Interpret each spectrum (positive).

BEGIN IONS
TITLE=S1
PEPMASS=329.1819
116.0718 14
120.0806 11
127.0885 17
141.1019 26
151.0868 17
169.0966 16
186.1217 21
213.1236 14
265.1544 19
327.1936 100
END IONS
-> Low-mass fragments fit 151.0868 C8H11N2O+, 120.0806 C8H10N+. It comes off at 1.0 min.

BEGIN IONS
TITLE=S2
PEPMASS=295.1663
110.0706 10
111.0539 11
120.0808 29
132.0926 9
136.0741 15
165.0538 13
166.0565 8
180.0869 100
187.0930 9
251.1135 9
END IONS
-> Ion formula probably C15H23N2O4+. This scan alone may not settle the call. Much of the strong signal is not assigned to this ion. It comes off at 1.0 min.

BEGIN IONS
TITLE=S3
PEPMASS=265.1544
91.0532 2
103.0546 29 C8H7+
103.0944 2
104.0577 2
119.0724 3
120.0814 100 C8H10N+
120.1239 2
121.0825 10
158.0588 3
187.9946 2
END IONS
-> C14H21N2O3+; most likely C14H20N2O3 as [M+H]+. No structure assigned. This scan alone may not settle the call. (p = 0.91). It comes off at 1.3 min.

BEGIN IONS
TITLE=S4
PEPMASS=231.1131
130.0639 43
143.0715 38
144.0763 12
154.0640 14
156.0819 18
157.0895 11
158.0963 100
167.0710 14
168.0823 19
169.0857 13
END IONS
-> Ion formula C13H15N2O2+; adduct and structure open. This scan alone may not settle the call. It comes off at 1.6 min.

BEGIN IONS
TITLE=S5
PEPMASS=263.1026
130.0658 100 C9H8N+
132.0457 89
144.0798 42 C10H10N+
146.0591 30 C9H8NO+
156.0475 21
156.0800 27 C11H10N+
157.0749 39
158.0593 77 C10H8NO+
173.0710 34 C10H9N2O+ (C3H6O3 lost)
174.0526 31
END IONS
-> C13H15N2O4+; most likely C13H14N2O4 as [M+H]+. No structure assigned. This scan alone may not settle the call. (p = 0.73). It comes off at 1.6 min.
Ranked candidates for C13H14N2O4 [M+H]+: CC(=O)N1C(C(=O)O)CC2(O)c3ccccc3NC12 (0.24) | not listed (0.76)

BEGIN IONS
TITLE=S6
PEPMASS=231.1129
129.0724 19
130.0685 34
143.0719 67
144.0805 18 C10H10N+ (C3H5NO2 lost)
154.0668 15
156.0804 23 C11H10N+ (C2H5NO2 lost)
157.0871 24
158.0958 100 C11H12N+ (C2H3NO2 lost)
159.1010 14
168.0812 48 C12H10N+ (CH5NO2 lost)
END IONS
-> [M+H]+ of C13H14N2O2, probably Tetrahydroharman-3-carboxylic acid, CC1NC(C(=O)O)Cc2c1[nH]c1ccccc21. Class: Harmala alkaloids. This scan alone may not settle the call. (p = 0.80). It comes off at 2.2 min.
Ranked candidates for C13H14N2O2 [M+H]+: Tetrahydroharman-3-carboxylic acid, CC1NC(C(=O)O)Cc2c1[nH]c1ccccc21 (0.80) | not listed (0.20)

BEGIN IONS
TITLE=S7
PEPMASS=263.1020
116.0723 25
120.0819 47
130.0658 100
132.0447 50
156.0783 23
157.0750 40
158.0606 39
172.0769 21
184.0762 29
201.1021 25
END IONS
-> Unassigned. It comes off at 2.2 min.

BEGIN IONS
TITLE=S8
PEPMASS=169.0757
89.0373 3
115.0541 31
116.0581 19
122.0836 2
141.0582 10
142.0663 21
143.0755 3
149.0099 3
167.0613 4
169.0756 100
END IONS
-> Ion formula C11H9N2+; adduct and structure open. This scan alone may not settle the call. It comes off at 2.5 min.

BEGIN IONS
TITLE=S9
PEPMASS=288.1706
129.0716 12
144.0808 16 C10H10N+
156.0816 68 C11H10N+
157.0861 9
167.0245 8
167.0719 6
168.0820 43
169.0770 12 C11H9N2+
183.0912 100 C12H11N2+
229.0974 16 C13H13N2O2+ (C3H9N lost)
END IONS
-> C16H22N3O2+; most likely C16H21N3O2 as [M+H]+. No structure assigned. This scan alone may not settle the call. (p = 0.73). It comes off at 2.6 min.

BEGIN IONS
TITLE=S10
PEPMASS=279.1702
93.0702 3
102.0523 1
103.0546 19 C8H7+
104.0582 4
120.0805 100 C8H10N+
120.1227 1
121.0844 11
END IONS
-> Tentatively 2-[[(2S)-2-amino-3-phenylpropanoyl]amino]hexanoic acid, CCCCC(NC(=O)C(N)Cc1ccccc1)C(=O)O or a related isomer (C15H22N2O3, [M+H]+). Class: Carboxylic acids and derivatives. (p = 0.52). It comes off at 2.6 min.

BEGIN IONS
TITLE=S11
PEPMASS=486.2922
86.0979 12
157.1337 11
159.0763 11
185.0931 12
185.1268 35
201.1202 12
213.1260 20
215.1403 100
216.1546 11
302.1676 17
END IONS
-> Ion formula probably C22H40N5O7+. This scan alone may not settle the call. It comes off at 2.7 min.

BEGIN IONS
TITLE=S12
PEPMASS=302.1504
95.0623 7
125.0686 10
130.0654 24 C9H8N+
132.0815 26 C9H10N+
159.0911 100 C10H11N2+
160.0744 10
171.0642 8
172.0749 7 C11H10NO+
203.0813 7 C11H11N2O2+ (C5H9NO lost)
285.1190 8
END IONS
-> C16H20N3O3+; most likely C16H19N3O3 as [M+H]+. No structure assigned. Class: Carboxylic acids and derivatives. (p = 0.77). It comes off at 2.7 min.
Ranked candidates for C16H19N3O3 [M+H]+: trp-pro, NC(Cc1c[nH]c2ccccc12)C(=O)N1CCCC1C(=O)O (0.22) | not listed (0.78)

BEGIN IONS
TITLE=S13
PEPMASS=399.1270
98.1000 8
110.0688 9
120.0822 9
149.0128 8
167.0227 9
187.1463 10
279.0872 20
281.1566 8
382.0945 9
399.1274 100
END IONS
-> Ion formula probably C17H20N4NaO6+. This scan alone may not settle the call. It comes off at 2.8 min.

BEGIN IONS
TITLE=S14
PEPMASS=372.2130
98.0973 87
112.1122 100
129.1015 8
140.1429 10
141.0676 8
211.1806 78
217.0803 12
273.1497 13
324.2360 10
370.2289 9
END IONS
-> Low-mass fragments fit 140.1429 C9H18N+, 112.1122 C7H14N+. It comes off at 2.8 min.

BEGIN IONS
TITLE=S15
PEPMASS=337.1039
87.0429 6
120.0814 17 C8H10N+
145.0813 7
146.0957 100 C10H12N+
147.1029 7
192.1021 61 C11H14NO2+
193.1031 5
206.1160 17
252.1250 6
292.1583 7
END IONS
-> Ion formula probably C16H21N2O2S2+. (p = 0.54). It comes off at 2.8 min.

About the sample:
Source: Mus musculus
Mass spectrometer: impact
Method: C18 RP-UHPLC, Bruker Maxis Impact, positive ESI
Extract: methanol-water (1:1)
Material: caecum tissue
Health: healthy
Project: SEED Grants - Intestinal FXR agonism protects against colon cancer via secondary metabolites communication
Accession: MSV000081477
